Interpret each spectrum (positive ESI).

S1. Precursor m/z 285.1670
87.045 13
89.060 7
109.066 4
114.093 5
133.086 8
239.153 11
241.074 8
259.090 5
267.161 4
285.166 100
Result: By mass alone: 89.060 C4H9O2+, 87.045 C4H7O2+. Often a marker: 89.060 (polyethylene glycol unit); isomers are possible. It comes off at 1.1 min.

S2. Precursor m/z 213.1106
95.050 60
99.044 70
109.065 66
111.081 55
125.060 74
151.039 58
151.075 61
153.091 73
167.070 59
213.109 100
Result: Best ion formula, uncertain: C9H18NaO4+. The call may need more than this one scan. It comes off at 1.2 min.

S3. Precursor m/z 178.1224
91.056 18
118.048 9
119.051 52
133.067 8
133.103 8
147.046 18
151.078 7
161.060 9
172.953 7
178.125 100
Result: Unknown. It comes off at 1.1 min.

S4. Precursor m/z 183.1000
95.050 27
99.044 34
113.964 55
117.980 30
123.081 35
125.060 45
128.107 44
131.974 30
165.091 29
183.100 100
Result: Mass differences fit H2O to 165.091. By mass alone: 125.060 C7H9O2+, 99.044 C5H7O2+, 95.050 C6H7O+. It comes off at 1.1 min.

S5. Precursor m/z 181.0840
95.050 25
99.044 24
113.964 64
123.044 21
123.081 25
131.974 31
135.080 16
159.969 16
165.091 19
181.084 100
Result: Best ion formula, uncertain: C8H14NaO3+. The call may need more than this one scan. It comes off at 1.2 min.

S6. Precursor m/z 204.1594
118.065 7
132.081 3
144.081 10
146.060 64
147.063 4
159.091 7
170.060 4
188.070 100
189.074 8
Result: Best ion formula, uncertain: C10H22NO3+. A better scan would help confirm this. Some main peaks are unassigned, so the spectrum may be mixed. It comes off at 1.2 min.

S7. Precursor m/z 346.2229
81.071 7
84.082 3
85.029 6 C4H5O2+
102.092 100 C5H12NO+
103.096 6
123.117 19 C9H15+
145.051 4 C6H9O4+
151.075 51 C9H11O2+
346.222 55 C17H32NO6+ (precursor)
Result: Likely formula C17H31NO6 ([M+H]+, ion C17H32NO6+). A better scan would help confirm this. (p = 0.88). It comes off at 1.2 min.
Chance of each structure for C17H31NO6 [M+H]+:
CC1(C)CC(OC(=O)CCC(=O)OCCO)CC(C)(C)N1CCO (in silico) (0.13)
CC1(C)CC(OCCOC(=O)CCC(=O)O)CC(C)(C)N1CCO (in silico) (0.04)
not listed (0.83)

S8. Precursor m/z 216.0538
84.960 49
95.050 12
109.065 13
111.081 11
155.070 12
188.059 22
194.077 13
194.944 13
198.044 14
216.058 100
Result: Mass differences fit H2O to 198.044, CO to 188.059. By mass alone: 155.070 C8H11O3+, 111.081 C7H11O+, 109.065 C7H9O+, 95.050 C6H7O+. It comes off at 1.1 min.

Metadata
Source given for the study: Bike
Instrument: Q Exactive
Preparation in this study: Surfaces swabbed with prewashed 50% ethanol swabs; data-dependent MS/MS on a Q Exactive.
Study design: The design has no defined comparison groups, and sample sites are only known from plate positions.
Material: swab of bike, helmet or lock surface
Setting: bike and helmet surfaces
Extract: 50% ethanol swab
Title: Wide MS Course Human Habitat Group 1
MassIVE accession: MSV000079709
